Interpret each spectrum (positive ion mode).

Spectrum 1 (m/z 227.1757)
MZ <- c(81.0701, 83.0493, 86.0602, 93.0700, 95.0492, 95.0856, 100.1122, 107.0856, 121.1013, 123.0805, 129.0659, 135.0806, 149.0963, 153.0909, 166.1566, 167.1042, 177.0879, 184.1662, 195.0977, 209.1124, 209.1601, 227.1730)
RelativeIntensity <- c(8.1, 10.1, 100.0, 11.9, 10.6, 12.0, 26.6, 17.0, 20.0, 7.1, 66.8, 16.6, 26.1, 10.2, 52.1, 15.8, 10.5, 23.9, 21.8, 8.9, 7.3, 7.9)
ion <- c("C6H9+", "C5H7O+", "C4H8NO+", "C7H9+", "C6H7O+", "C7H11+", "C6H14N+", "C8H11+", "C9H13+", "C8H11O+", "C5H9N2O2+ loss of C7H14", "C9H11O+ loss of C3H12N2O", "C10H13O+ loss of C2H10N2O", "C9H13O2+ loss of C3H10N2", NA, NA, NA, NA, NA, NA, NA, "precursor")
Ion C12H23N2O2+, likely [M+H]+ of C12H22N2O2; structure open. Estimated probability 0.87. Eluted at 6.6 min.

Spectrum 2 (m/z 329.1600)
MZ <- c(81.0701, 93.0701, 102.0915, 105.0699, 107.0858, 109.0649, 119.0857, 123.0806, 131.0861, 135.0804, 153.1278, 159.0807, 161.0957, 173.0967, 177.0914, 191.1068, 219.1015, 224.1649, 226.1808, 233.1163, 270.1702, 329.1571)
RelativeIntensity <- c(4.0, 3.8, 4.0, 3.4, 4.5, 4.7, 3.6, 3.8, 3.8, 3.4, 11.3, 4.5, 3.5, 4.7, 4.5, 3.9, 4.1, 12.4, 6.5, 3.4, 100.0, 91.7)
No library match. No confident formula. Neutral losses: C6H8O6 to 153.1278. Small ions: 153.1278 C10H17O+. Eluted at 6.7 min.

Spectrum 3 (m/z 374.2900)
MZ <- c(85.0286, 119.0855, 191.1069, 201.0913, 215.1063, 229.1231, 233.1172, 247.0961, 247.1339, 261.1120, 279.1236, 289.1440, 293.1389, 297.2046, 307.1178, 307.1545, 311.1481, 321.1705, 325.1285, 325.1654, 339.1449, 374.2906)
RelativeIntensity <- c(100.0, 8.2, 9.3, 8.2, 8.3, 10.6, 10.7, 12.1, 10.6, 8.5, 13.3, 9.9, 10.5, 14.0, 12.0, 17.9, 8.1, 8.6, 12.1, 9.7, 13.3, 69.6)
Composition C20H40NO5+; not identified further. Eluted at 6.8 min.

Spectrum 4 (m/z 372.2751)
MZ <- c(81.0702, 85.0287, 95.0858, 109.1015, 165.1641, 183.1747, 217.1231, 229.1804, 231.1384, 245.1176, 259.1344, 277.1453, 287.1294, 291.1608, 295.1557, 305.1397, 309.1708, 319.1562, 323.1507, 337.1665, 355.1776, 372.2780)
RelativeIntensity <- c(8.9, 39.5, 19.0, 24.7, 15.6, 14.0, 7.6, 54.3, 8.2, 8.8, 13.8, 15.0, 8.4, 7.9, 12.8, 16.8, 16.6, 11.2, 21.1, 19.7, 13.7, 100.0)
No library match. Formula candidates: C20H38NO5+, score 0.20. Small ions: 165.1641 C12H21+, 109.1015 C8H13+, 95.0858 C7H11+, 85.0287 C4H5O2+, 81.0702 C6H9+. Eluted at 7.0 min.

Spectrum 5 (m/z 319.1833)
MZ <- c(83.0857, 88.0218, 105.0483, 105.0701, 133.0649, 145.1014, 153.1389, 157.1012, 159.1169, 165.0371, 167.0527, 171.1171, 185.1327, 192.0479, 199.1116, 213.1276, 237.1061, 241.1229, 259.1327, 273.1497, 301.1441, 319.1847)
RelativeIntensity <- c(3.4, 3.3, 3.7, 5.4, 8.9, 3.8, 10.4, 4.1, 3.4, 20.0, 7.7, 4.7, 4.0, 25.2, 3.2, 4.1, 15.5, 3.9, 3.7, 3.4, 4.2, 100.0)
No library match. Formula candidates: C18H27N2OS+, score 0.48. Small ions: 171.1171 C13H15+, 159.1169 C12H15+, 157.1012 C12H13+, 153.1389 C9H17N2+, 145.1014 C11H13+, 105.0701 C8H9+, 83.0857 C6H11+. Eluted at 7.4 min.

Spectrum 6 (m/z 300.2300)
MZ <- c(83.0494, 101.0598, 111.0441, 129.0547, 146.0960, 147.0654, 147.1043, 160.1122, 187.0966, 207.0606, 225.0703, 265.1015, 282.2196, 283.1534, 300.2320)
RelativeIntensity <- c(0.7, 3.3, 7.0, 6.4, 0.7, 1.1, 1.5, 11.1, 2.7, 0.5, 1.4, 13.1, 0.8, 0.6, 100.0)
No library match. No confident formula. Small ions: 146.0960 C10H12N+, 129.0547 C6H9O3+, 111.0441 C6H7O2+, 101.0598 C5H9O2+, 83.0494 C5H7O+. Eluted at 7.5 min.

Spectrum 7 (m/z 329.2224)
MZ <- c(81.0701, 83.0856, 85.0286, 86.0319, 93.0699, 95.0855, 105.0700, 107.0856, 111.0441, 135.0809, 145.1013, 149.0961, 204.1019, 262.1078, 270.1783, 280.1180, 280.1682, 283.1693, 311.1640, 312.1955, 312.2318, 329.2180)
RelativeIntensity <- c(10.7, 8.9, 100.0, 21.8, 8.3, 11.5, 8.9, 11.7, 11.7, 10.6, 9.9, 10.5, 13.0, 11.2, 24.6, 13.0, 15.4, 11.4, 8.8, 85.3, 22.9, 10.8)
ion <- c("C6H9+", "C6H11+", "C4H5O2+", NA, "C7H9+", "C7H11+", "C8H9+", "C8H11+", "C6H7O2+", "C9H11O+", "C11H13+", "C10H13O+", "C12H14NO2+", NA, NA, NA, NA, "C19H23O2+ loss of CH6N2", NA, "C20H26NO2+ loss of NH3", NA, NA)
Ion formula probably C20H29N2O2+. Estimated probability 0.81. Eluted at 8.1 min.

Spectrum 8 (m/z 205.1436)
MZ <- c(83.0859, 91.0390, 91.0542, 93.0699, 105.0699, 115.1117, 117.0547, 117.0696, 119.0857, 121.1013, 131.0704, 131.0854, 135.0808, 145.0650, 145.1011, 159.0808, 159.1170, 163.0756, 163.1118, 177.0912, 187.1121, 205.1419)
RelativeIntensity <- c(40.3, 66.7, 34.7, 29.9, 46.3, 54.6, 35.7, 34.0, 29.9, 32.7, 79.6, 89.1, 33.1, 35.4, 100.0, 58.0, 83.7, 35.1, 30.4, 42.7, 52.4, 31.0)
Ion C10H21O4+, likely [M+H]+ of C10H20O4; structure open. Eluted at 8.2 min.

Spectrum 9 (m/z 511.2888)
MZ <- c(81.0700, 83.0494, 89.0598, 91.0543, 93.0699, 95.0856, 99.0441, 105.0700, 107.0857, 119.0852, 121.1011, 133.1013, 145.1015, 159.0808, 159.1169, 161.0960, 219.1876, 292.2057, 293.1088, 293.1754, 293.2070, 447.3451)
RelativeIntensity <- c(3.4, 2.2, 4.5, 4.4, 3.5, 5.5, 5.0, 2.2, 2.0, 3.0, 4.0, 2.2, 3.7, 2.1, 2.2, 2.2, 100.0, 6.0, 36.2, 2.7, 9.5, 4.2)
Ion formula probably C26H40N4NaO5+. This spectrum alone may not be enough to confirm it. Eluted at 8.5 min.

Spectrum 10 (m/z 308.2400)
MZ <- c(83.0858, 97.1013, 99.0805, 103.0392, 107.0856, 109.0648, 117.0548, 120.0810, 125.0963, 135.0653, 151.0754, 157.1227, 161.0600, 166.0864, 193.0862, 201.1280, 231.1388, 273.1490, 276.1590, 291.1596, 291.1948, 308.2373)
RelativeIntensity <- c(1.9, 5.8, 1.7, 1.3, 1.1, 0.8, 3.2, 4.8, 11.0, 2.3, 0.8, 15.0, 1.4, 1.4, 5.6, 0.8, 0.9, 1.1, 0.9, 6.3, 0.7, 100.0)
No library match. No confident formula. Small ions: 120.0810 C8H10N+, 107.0856 C8H11+, 103.0392 C4H7O3+, 99.0805 C6H11O+, 97.1013 C7H13+, 83.0858 C6H11+. Often a marker: 120.0810 (phenylalanine immonium); isomers are possible. Eluted at 8.9 min.

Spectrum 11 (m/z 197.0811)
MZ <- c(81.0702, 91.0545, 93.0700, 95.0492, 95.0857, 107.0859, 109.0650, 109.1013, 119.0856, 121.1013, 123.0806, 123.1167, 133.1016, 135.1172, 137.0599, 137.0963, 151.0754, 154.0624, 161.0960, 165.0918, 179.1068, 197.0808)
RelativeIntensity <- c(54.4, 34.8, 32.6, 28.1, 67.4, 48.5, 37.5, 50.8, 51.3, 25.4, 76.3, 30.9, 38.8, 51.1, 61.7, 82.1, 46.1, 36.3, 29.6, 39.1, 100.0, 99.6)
ion <- c("C6H9+", "C7H7+", "C7H9+", "C6H7O+", "C7H11+", "C8H11+ loss of C2H2O4", "C7H9O+ loss of C3H4O3", "C8H13+ loss of C2O4", "C9H11+ loss of CH2O4", NA, "C8H11O+ loss of C2H2O3", NA, NA, NA, "C8H9O2+ loss of C2H4O2", NA, "C9H11O2+ loss of CH2O2", "C8H10O3+•", NA, NA, NA, "precursor")
Composition C10H13O4+; not identified further. Estimated probability 1.00. Eluted at 9.0 min.

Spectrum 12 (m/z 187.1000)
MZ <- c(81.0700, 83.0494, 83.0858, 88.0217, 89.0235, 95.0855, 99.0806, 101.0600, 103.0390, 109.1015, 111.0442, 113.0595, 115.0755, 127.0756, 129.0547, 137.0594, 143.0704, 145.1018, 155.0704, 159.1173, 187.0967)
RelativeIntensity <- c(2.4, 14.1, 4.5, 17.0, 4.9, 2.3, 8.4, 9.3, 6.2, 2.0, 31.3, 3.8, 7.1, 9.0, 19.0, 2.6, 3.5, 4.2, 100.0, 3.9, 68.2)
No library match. No confident formula. Eluted at 9.3 min.

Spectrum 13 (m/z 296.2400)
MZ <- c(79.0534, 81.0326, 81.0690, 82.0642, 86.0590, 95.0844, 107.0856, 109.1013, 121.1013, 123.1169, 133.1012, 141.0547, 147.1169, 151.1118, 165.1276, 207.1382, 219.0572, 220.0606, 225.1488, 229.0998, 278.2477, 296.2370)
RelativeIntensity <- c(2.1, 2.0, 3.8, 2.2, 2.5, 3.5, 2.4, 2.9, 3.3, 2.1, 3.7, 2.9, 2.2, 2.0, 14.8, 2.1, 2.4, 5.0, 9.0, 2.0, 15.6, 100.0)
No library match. No confident formula. Small ions: 123.1169 C9H15+, 121.1013 C9H13+, 109.1013 C8H13+, 107.0856 C8H11+. Eluted at 9.4 min.

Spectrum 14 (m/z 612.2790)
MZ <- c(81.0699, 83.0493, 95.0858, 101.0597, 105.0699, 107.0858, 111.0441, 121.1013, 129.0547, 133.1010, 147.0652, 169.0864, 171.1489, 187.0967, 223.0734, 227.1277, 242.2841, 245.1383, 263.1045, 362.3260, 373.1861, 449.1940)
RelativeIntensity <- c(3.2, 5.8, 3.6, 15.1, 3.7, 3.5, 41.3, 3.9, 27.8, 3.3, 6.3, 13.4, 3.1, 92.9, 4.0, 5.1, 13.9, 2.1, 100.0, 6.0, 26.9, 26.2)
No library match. Formula candidates: C26H47NO13P+, score 0.33; C31H43NNaO10+, score 0.10. Small ions: 169.0864 C9H13O3+, 129.0547 C6H9O3+, 111.0441 C6H7O2+, 101.0597 C5H9O2+, 83.0493 C5H7O+. Eluted at 9.9 min.

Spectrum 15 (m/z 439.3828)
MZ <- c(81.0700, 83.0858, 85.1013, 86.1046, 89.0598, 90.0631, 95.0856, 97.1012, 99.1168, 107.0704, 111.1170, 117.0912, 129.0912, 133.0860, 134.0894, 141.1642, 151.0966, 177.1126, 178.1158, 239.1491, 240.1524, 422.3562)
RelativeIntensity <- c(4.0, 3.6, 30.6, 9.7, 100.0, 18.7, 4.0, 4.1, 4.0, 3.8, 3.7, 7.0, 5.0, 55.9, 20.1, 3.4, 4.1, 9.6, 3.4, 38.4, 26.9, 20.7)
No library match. No confident formula. Neutral losses: NH3 to 422.3562. Small ions: 133.0860 C6H13O3+, 129.0912 C7H13O2+, 117.0912 C6H13O2+, 89.0598 C4H9O2+, 85.1013 C6H13+. Often a marker: 133.0860 (polyethylene glycol unit), 89.0598 (polyethylene glycol unit); isomers are possible. Eluted at 11.0 min.

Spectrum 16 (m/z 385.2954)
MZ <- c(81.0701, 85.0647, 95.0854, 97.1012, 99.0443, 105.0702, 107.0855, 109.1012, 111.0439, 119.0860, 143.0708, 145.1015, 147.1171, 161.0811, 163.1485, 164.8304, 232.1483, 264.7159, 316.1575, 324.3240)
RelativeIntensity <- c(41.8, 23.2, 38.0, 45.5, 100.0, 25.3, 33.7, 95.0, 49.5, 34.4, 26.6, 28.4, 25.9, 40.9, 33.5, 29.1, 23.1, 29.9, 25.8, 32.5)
ion <- c("C6H9+", "C5H9O+", "C7H11+", "C7H13+", "C5H7O2+", "C8H9+", "C8H11+", "C8H13+", "C6H7O2+", "C9H11+", "C7H11O3+", "C11H13+", "C11H15+", "C7H13O4+", "C12H19+", NA, NA, NA, NA, NA)
Ion formula probably C22H41O5+. This ion alone may not settle the call. Estimated probability 0.61. Eluted at 11.3 min.

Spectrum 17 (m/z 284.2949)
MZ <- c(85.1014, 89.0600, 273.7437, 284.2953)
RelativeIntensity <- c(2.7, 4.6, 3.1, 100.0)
Ion formula probably C18H38NO+. Eluted at 11.7 min.

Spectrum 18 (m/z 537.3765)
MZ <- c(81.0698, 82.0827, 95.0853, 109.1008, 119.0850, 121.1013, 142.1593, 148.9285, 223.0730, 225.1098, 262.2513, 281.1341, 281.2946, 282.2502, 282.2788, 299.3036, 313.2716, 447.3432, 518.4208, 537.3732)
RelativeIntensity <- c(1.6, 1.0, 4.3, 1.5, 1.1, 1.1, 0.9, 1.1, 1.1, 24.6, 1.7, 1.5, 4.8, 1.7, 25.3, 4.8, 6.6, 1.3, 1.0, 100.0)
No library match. No confident formula. Small ions: 109.1008 C8H13+, 95.0853 C7H11+, 81.0698 C6H9+. Eluted at 11.9 min.

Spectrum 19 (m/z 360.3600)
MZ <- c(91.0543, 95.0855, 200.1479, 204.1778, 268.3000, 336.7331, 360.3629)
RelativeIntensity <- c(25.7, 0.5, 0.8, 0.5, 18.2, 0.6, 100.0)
ion <- c("C7H7+", NA, NA, NA, "C18H38N+ loss of C7H8", NA, "precursor")
Tentatively Cetalkonium, CCCCCCCCCCCCCCCC[N+](C)(C)Cc1ccccc1 or a related isomer (C25H46N, [M]+). Estimated probability 0.53. Eluted at 12.2 min.
Candidates for C25H46N [M]+, with the chance of each: 0.21 Cetalkonium, CCCCCCCCCCCCCCCC[N+](C)(C)Cc1ccccc1; 0.79 not listed

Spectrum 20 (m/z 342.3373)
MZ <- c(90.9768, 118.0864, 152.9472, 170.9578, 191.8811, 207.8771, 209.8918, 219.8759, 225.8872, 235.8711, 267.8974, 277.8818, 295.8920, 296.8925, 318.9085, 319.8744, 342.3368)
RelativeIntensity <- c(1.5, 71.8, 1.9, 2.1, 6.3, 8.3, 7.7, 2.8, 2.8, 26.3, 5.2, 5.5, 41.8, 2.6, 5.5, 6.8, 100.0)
Ion formula probably C21H44NO2+. Eluted at 13.1 min.

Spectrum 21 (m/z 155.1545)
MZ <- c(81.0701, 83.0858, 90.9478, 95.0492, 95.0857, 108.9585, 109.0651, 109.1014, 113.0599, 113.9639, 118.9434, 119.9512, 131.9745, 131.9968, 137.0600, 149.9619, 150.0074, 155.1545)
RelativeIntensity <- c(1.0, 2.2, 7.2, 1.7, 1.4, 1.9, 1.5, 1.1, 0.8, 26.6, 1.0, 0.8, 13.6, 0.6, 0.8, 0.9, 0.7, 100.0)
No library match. No confident formula. Small ions: 95.0857 C7H11+, 83.0858 C6H11+. Eluted at 13.5 min.

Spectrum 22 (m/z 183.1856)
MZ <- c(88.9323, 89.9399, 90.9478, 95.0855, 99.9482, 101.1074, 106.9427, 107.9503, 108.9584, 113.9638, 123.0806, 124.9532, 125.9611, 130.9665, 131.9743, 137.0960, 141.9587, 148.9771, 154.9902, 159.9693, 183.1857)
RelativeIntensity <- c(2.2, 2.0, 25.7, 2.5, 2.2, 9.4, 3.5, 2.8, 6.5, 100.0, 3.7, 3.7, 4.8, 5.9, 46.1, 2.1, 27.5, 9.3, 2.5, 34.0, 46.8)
Ion formula probably C11H23N2+. This spectrum alone may not be enough to confirm it. Much of the strong signal is not assigned to this ion. Eluted at 13.5 min.

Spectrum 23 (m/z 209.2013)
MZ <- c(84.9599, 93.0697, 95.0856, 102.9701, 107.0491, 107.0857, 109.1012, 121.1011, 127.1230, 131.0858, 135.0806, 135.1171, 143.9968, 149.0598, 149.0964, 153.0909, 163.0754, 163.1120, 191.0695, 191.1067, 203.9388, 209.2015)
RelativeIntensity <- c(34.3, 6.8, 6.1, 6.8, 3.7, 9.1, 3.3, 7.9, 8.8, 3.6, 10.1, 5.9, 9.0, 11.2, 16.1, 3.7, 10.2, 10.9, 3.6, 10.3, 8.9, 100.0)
Ion formula probably C13H25N2+. This spectrum alone may not be enough to confirm it. Eluted at 13.5 min.

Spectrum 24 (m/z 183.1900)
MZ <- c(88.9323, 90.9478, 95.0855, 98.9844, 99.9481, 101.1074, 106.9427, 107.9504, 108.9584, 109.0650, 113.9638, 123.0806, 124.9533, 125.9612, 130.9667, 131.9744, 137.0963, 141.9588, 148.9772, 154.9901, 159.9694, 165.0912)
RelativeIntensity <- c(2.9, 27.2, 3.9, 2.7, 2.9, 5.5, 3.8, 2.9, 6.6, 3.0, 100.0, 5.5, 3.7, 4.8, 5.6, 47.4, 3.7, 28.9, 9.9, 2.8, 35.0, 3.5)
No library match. No confident formula. Eluted at 13.6 min.

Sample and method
Source given for the study: environmental samples
Mass spectrometer: Q Exactive
Sample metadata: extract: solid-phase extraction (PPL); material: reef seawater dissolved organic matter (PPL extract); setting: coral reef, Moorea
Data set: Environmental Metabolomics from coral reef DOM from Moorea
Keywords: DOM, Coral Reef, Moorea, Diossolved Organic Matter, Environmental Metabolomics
